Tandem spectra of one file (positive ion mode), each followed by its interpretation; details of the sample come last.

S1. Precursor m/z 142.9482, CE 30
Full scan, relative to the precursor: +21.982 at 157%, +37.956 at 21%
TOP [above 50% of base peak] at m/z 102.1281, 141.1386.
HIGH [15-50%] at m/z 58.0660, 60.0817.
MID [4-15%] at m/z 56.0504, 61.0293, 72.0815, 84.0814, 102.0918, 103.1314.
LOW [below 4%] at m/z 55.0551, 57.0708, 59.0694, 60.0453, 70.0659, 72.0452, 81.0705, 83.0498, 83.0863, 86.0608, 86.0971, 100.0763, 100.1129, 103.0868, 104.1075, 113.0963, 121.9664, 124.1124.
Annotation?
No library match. No confident formula. Elutes at 14.3 min.

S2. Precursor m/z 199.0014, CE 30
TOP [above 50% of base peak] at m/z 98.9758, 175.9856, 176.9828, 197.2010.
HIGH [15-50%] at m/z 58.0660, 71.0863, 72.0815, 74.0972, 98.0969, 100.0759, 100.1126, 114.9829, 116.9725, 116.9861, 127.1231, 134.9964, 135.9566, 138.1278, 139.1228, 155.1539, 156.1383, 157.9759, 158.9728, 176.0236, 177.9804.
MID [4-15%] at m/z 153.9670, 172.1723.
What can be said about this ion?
Reads as inorganic or metal-containing ion. A better scan would help confirm this. Confidence 0.78. The spectrum may be mixed. Elutes at 14.3 min.

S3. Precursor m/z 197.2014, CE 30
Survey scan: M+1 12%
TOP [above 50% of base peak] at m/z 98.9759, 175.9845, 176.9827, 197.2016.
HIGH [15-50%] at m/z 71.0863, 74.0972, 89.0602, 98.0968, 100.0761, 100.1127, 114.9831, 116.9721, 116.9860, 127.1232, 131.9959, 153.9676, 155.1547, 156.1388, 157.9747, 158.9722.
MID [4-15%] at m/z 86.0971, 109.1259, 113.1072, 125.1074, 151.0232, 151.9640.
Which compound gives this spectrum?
Ion formula probably C12H25N2+. This spectrum alone may not be enough to confirm it. Some main peaks are unassigned, so the spectrum may be mixed. Elutes at 14.3 min.

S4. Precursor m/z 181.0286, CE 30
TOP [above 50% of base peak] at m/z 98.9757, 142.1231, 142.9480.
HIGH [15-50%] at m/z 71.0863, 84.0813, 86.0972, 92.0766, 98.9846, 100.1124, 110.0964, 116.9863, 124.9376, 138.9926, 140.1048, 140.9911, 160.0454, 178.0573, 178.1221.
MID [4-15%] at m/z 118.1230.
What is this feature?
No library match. No confident formula. The spectrum may be mixed. Elutes at 14.3 min.

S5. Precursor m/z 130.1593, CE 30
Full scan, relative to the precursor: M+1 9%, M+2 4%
TOP [above 50% of base peak] at m/z 72.0816 [C4H10N+ loss of C4H10], 86.0971 [C5H12N+ loss of C3H8], 90.0919.
HIGH [15-50%] at m/z 58.0660 [C3H8N+ loss of C5H12], 88.1127 [C5H14N+ loss of C3H6], 127.1231, 130.1591 [C8H20N+ precursor].
MID [4-15%] at m/z 70.0659, 88.0764, 99.0809, 100.1125 [C6H14N+ loss of C2H6], 114.1281 [C7H16N+ loss of CH4], 115.1358, 128.1071, 128.1266.
LOW [below 4%] at m/z 56.0504, 72.0452, 73.0893, 84.0813, 87.1000, 89.0718, 89.1081, 89.1159, 91.0954, 110.0968.
Best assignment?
Ion formula C8H20N+; adduct and structure open. Likely class: Organonitrogen compounds. Confidence 0.95. Elutes at 14.2 min.
Ranked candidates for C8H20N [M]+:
diethyl-methyl-propylazanium, CCC[N+](C)(CC)CC 0.06
Tetraethylammonium, CC[N+](CC)(CC)CC 0.04
none of these 0.90

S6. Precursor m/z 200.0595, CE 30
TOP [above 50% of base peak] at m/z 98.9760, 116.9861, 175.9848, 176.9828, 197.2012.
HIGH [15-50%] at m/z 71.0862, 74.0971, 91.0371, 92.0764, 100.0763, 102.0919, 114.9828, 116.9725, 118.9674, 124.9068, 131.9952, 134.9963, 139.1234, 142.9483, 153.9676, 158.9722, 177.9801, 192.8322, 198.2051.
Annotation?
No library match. No confident formula. Low-mass fragments fit 102.0919 C5H12NO+, 74.0971 C4H12N+, 71.0862 C5H11+. The spectrum may be mixed. Elutes at 14.3 min.

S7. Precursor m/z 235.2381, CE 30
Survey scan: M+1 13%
TOP [above 50% of base peak] at m/z 118.1229 [C6H16NO+ loss of C6H15NO].
MID [4-15%] at m/z 119.1261, 132.1381 [C7H18NO+ loss of C5H13NO].
LOW [below 4%] at m/z 58.0399, 76.0761, 104.1074, 118.0866, 133.1423, 136.9401, 224.2073.
Best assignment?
Ion formula probably C12H31N2O2+. This spectrum alone may not be enough to confirm it. Confidence 0.67. Elutes at 14.3 min.

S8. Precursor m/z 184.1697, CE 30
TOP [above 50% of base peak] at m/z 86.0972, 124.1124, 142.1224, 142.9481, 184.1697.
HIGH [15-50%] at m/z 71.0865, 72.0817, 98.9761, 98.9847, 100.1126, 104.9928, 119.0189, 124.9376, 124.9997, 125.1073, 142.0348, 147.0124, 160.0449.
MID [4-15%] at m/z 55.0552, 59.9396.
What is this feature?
Ion C11H22NO+, likely [M+H]+ of C11H21NO; structure open. The spectrum may be mixed. Elutes at 14.3 min.

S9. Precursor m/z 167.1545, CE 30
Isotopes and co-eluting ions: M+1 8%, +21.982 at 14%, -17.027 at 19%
TOP [above 50% of base peak] at m/z 111.0921 [C6H11N2+ loss of C4H8], 123.1171 [C9H15+ loss of CH4N2], 141.1274.
HIGH [15-50%] at m/z 83.0861 [C6H11+ loss of C4H8N2], 86.0972 [C5H12N+ loss of C5H7N], 100.1125 [C6H14N+ loss of C4H5N], 110.0969 [C7H12N+ loss of C3H7N], 128.9536, 164.9303, 167.1540 [C10H19N2+ precursor].
MID [4-15%] at m/z 57.0709 [C4H9+ loss of C6H10N2], 62.9827, 70.0658 [C4H8N+ loss of C6H11N], 71.0863 [C5H11+ loss of C5H8N2], 72.0815 [C4H10N+ loss of C6H9N], 81.0706 [C6H9+ loss of C4H10N2], 84.0816 [C5H10N+ loss of C5H9N], 99.0811, 109.0652, 112.1127 [C7H14N+ loss of C3H5N], 124.0868, 127.1230 [C7H15N2+ loss of C3H4], 128.1071, 142.0351.
LOW [below 4%] at m/z 85.0654, 100.9640, 107.0859, 112.0755.
Which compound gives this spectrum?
Ion formula C10H19N2+; adduct and structure open. A better scan would help confirm this. Confidence 0.91. Elutes at 14.2 min.

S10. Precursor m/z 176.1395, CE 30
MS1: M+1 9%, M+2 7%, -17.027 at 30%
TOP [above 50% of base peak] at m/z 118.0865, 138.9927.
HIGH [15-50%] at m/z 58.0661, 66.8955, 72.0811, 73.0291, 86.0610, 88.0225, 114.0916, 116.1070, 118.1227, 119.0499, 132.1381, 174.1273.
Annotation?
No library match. No confident formula. Low-mass fragments fit 132.1381 C7H18NO+, 118.1227 C6H16NO+, 118.0865 C5H12NO2+, 86.0610 C4H8NO+, 73.0291 C3H5O2+, 72.0811 C4H10N+. Elutes at 14.3 min.

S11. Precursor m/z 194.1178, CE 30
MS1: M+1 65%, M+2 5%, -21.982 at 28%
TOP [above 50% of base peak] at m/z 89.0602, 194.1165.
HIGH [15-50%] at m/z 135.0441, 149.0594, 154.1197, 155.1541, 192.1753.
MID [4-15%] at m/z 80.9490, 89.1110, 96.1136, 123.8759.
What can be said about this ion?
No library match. No confident formula. Mass differences fit C3H9N to 135.0441. Low-mass fragments fit 89.0602 C4H9O2+. Commonly read as 89.0602 (polyethylene glycol unit), though other structures fit. Elutes at 14.2 min.

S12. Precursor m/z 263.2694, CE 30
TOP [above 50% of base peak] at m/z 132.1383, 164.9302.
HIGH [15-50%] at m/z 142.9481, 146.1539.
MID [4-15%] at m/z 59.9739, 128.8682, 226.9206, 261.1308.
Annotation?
Ion formula C14H35N2O2+; adduct and structure open. This ion alone may not settle the call. Some main peaks are unassigned, so the spectrum may be mixed. The spectrum may be mixed. Elutes at 14.2 min.

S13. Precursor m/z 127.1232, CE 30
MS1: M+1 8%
TOP [above 50% of base peak] at m/z 58.0660 [C3H8N+ loss of C4H7N], 88.1127 [C5H14N+ loss of C2HN], 127.1231 [C7H15N2+ precursor].
HIGH [15-50%] at m/z 56.0504 [C3H6N+ loss of C4H9N], 70.0659 [C4H8N+ loss of C3H7N].
MID [4-15%] at m/z 72.0815 [C4H10N+ loss of C3H5N], 84.0814 [C5H10N+ loss of C2H5N], 99.0809, 110.0967 [C7H12N+ loss of NH3], 124.1122, 125.1075.
LOW [below 4%] at m/z 55.0552, 59.0694, 62.9826, 68.0503, 69.0707, 72.0453, 82.0658, 83.0862, 84.0450, 86.0607, 86.0971 [C5H12N+ loss of C2H3N], 87.0922, 88.0764, 93.0705, 124.0870, 125.0710, 125.1158.
Identity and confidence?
Ion C7H15N2+, likely [M+H]+ of C7H14N2; structure open. Confidence 0.71. Elutes at 14.3 min.

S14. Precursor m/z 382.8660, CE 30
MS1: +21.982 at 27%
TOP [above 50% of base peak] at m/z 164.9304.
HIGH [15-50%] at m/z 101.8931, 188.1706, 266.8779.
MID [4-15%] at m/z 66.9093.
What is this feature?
Reads as inorganic or metal-containing ion. Confidence 0.65. Elutes at 14.2 min.

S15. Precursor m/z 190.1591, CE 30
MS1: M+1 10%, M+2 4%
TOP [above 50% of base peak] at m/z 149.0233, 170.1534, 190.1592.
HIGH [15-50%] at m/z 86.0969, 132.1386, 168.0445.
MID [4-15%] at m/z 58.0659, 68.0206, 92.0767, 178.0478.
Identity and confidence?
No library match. No confident formula. Mass differences fit HF to 170.1534. Low-mass fragments fit 86.0969 C5H12N+, 58.0659 C3H8N+. Commonly read as 86.0969 (leucine or isoleucine immonium), though other structures fit. Elutes at 14.2 min.

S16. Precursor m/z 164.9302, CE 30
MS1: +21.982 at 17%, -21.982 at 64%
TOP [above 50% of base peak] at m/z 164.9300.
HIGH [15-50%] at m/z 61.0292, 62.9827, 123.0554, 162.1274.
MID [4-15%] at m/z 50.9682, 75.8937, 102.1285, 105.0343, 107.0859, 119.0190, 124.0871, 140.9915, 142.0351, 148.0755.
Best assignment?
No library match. No confident formula. Elutes at 14.3 min.

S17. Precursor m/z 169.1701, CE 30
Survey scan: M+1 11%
TOP [above 50% of base peak] at m/z 111.0921 [C6H11N2+ loss of C4H10], 123.1170 [C9H15+ loss of CH6N2], 141.1273.
HIGH [15-50%] at m/z 72.0452, 83.0862 [C6H11+ loss of C4H10N2], 89.0715, 110.0968 [C7H12N+ loss of C3H9N], 169.1697 [C10H21N2+ precursor].
MID [4-15%] at m/z 55.0551 [C4H7+ loss of C6H14N2], 70.0658 [C4H8N+ loss of C6H13N], 71.0863 [C5H11+ loss of C5H10N2], 72.0816 [C4H10N+ loss of C6H11N], 81.0705 [C6H9+ loss of C4H12N2], 84.0813 [C5H10N+ loss of C5H11N], 86.0971 [C5H12N+ loss of C5H9N], 100.1126 [C6H14N+ loss of C4H7N], 112.0956, 112.1120 [C7H14N+ loss of C3H7N], 124.1204, 127.1236 [C7H15N2+ loss of C3H6], 128.1073, 128.9537, 142.1314, 167.1540.
LOW [below 4%] at m/z 58.0659, 71.0499, 84.0893, 109.0766.
What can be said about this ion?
Ion formula probably C10H21N2+. Confidence 0.56. Elutes at 14.3 min.

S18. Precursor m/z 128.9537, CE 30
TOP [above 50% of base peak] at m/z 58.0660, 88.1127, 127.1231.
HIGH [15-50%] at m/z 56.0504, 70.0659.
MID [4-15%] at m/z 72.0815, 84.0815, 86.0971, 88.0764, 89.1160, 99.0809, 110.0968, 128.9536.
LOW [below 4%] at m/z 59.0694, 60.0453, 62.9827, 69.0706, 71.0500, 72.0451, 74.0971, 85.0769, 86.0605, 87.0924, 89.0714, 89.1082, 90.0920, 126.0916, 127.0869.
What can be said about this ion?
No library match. No confident formula. Elutes at 14.2 min.

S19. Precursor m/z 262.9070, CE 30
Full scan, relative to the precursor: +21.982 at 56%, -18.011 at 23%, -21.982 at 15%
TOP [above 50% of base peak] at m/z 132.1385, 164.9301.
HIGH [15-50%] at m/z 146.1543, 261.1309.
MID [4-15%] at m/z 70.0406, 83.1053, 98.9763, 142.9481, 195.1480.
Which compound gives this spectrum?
Reads as inorganic or metal-containing ion. Confidence 0.80. Elutes at 14.3 min.

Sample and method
Source: Homo sapiens
MS platform: Thermo Q Exactive Orbitrap
Genotype: IFITM3 overexpression
Strain: THP1
Material: cultured cells
Sample: group: THP1 Oe-IFITM3; chromatography: Reversed phase; ACQUITY UPLC HSS T3 (150 x 2.1mm,1.8um)
Study: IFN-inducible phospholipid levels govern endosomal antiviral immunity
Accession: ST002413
